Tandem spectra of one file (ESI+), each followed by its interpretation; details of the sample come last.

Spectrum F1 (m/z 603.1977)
(603.2048; 100) C28H36NaO13+ (precursor), (265.1078; 8) C14H17O5+, (205.0844; 6), (209.0380; 6), (181.0483; 5) C9H9O4+, (365.1374; 5), (415.1549; 5), (370.0045; 5), (245.0672; 5), (600.7014; 4), (291.1136; 4), (263.1128; 4) C11H19O7+, (599.6489; 4), (277.0701; 4) C14H13O6+, (519.6714; 4), (442.0985; 4), (154.0586; 4), (297.1450; 4), (507.4854; 4), (129.0993; 3), (216.0026; 3), (378.1410; 3)
Ion formula probably C28H36NaO13+. A better scan would help confirm this. Confidence 0.61. Retention 180 s.

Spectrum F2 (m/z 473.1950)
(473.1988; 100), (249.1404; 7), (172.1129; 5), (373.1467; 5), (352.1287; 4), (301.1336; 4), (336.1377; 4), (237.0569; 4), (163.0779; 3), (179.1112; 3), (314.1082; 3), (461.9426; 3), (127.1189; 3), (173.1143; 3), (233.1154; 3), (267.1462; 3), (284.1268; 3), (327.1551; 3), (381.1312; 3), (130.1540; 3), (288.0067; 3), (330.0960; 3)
Ion formula probably C20H34NaO11+. Another ion of the same compound would help confirm this. Retention 205 s.

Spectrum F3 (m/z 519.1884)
(519.1936; 100) C23H32N2NaO10+ (precursor), (321.1113; 12), (196.0927; 9) C8H15NNaO3+, (186.1368; 8), (516.5077; 8), (517.2768; 8), (213.1280; 7) C15H17O+, (358.1309; 7), (355.1122; 7), (95.0564; 6) C3H8N2Na+, (163.0576; 6) C6H11O5+, (201.1260; 6), (233.1124; 6), (237.0906; 6) C16H13O2+, (259.0841; 6), (469.2873; 6), (517.1404; 6), (121.0599; 6), (237.1286; 6) C17H17O+, (322.1043; 6) C17H17NNaO4+, (465.2299; 6), (496.9197; 6)
Ion formula probably C23H32N2NaO10+. Another ion of the same compound would help confirm this. Confidence 0.66. Retention 223 s.

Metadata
Species: Homo sapiens
Acquired on: maXis
Study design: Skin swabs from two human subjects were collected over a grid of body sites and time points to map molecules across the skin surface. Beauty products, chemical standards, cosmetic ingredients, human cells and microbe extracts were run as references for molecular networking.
Material: skin swab
Data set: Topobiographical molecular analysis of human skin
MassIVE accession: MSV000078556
